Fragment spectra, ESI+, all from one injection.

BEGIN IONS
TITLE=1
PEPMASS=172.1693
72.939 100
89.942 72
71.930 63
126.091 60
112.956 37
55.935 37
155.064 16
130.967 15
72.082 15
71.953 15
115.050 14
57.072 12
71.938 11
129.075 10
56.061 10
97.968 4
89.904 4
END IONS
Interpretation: Ion formula probably C10H22NO+. This spectrum alone may not be enough to confirm it. Much of the strong signal is not assigned to this ion. Retention 1460 s.

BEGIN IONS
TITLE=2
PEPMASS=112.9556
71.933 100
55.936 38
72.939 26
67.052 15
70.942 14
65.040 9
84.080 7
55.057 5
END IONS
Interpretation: Reads as inorganic or metal-containing ion. Retention 1474 s.

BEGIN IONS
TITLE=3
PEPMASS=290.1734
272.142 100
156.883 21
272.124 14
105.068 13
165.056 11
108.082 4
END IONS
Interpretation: Ranked ion formulas (unconfirmed): C17H24NO3+ (35% of fragment height). Retention 1461 s.

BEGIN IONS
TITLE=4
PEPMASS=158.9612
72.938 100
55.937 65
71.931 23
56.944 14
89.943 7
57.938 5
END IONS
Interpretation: Reads as inorganic or metal-containing ion. Retention 1463 s.

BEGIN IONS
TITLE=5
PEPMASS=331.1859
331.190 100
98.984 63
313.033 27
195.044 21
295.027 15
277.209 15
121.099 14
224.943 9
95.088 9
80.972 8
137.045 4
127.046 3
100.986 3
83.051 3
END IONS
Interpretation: Ion formula probably C18H28NaO4+. This scan alone may not settle the call. Retention 1485 s.

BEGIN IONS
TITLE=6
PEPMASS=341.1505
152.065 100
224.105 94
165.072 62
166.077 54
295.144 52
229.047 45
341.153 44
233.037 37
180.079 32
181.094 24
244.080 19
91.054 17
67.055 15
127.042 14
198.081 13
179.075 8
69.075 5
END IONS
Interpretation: Losses from the precursor: CH2O2 to 295.144. Fragments with one fitting formula: 91.054 C7H7+, 67.055 C5H7+. Retention 1473 s.

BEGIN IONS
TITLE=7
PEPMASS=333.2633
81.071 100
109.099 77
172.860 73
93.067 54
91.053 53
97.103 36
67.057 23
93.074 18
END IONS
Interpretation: Ion formula probably C18H37O5+. Retention 1486 s.

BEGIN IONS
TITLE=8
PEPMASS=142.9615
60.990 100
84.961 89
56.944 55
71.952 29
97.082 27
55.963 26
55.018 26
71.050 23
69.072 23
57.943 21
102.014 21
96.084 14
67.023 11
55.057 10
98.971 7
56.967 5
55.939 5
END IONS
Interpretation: Unknown. Retention 1467 s.

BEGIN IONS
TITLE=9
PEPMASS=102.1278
58.066 100 C3H8N+ loss of C3H8
60.986 36
61.029 31
102.127 30 precursor
72.085 19
74.097 18 C4H12N+ loss of C2H4
56.964 8
END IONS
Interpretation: Ion formula probably C6H16N+. This spectrum alone may not be enough to confirm it. Retention 1475 s.
Possible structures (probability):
- Triethylamine, CCN(CC)CC as [M+H]+ (28%)
- hexylamine, CCCCCCN as [M+H]+ (8%)
- diethyl(dimethyl)azanium, CC[N+](C)(C)CC as [M]+ (3%)
- other (61%)

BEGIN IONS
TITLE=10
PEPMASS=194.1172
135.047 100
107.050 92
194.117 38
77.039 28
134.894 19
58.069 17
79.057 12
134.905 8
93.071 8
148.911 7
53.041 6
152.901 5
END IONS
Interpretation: Ion formula probably C11H16NO2+. This spectrum alone may not be enough to confirm it. Retention 1469 s.

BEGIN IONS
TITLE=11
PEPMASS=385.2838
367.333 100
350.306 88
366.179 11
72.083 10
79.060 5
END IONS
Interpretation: Ion formula probably C22H38N2NaO2+. This ion alone may not settle the call. Much of the strong signal is not assigned to this ion. Retention 1472 s.

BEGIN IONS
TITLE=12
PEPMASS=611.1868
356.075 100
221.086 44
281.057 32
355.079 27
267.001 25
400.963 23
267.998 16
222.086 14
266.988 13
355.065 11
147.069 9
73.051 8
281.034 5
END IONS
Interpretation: Reads as siloxane background ion. Retention 1465 s.

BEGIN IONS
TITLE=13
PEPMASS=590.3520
590.352 100 precursor
491.288 27
420.240 18
491.300 5
307.167 5
374.252 5
420.259 5
445.302 4
473.267 3 C26H37N2O6+
END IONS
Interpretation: Ion formula probably C28H49N5NaO7+. Retention 1477 s.

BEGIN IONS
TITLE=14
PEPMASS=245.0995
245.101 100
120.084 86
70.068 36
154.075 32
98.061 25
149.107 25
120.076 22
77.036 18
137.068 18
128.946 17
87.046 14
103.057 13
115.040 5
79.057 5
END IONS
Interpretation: No annotation. Retention 1464 s.

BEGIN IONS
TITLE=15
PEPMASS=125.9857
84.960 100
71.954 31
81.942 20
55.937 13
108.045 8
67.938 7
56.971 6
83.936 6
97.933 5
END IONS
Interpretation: Reads as inorganic or metal-containing ion. Retention 1475 s.

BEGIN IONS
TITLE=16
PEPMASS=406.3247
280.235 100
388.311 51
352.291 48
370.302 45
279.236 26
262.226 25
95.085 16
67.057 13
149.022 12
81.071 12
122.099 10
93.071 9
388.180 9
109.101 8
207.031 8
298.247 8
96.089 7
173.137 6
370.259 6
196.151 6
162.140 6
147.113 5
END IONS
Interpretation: Losses from the precursor: 2 H2O to 370.302. Fragments with one fitting formula: 109.101 C8H13+. Retention 1459 s.

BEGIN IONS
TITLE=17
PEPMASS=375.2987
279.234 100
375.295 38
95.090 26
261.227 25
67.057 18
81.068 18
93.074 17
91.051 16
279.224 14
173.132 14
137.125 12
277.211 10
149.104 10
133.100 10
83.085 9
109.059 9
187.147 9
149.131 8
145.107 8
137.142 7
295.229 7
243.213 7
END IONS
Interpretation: Fragments with one fitting formula: 173.132 C13H17+, 83.085 C6H11+. Retention 1486 s.

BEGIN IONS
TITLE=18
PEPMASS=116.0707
70.065 100 C4H8N+ pyrrolinium (proline/pyrrolidine immonium)
55.941 35
57.936 12
71.927 9
56.969 8
72.934 7
71.936 5
END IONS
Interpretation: [M+H]+ of C5H9NO2, probably Proline, O=C(O)C1CCCN1. Likely class: Carboxylic acids and derivatives. Retention 1473 s.
Possible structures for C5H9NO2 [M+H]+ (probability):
- Proline, O=C(O)C1CCCN1 (72%)
- Allylglycine, C=CCC(N)C(=O)O (4%)
- other (24%)

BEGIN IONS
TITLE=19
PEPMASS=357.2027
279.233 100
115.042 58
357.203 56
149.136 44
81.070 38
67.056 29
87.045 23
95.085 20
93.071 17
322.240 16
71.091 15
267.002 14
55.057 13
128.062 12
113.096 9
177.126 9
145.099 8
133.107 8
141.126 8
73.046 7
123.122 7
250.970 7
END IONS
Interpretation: Ion formula probably C20H30NaO4+. Much of the strong signal is not assigned to this ion. Retention 1485 s.

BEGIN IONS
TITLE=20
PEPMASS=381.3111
363.303 100 C22H39N2O2+ loss of H2O
346.271 61
381.310 43 precursor
292.229 25 C18H30NO2+ loss of C4H11NO
275.198 18
163.076 10 C10H11O2+
151.077 10
362.146 9
247.204 9 C12H27N2O3+
257.185 8 C13H25N2O3+
72.083 8
135.082 6 C9H11O+
364.290 6
229.195 6
164.076 5
175.111 5 C12H15O+
345.277 5
69.072 4
165.092 4 C10H13O2+
END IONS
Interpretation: Ion formula probably C22H41N2O3+. This ion alone may not settle the call. Retention 1456 s.

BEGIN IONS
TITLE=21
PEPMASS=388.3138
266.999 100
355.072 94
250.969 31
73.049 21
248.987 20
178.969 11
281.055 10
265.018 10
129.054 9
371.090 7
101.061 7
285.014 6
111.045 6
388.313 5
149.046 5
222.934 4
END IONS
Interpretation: Reads as siloxane background ion. Retention 1461 s.

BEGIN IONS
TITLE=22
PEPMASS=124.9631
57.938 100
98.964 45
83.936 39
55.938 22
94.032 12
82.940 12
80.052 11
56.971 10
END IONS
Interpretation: Reads as inorganic or metal-containing ion. Retention 1474 s.

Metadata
Source given for the study: vinegar
Acquired on: Agilent 5977B,  TripleTOF5600
Sample: material: commercial vinegar
Project: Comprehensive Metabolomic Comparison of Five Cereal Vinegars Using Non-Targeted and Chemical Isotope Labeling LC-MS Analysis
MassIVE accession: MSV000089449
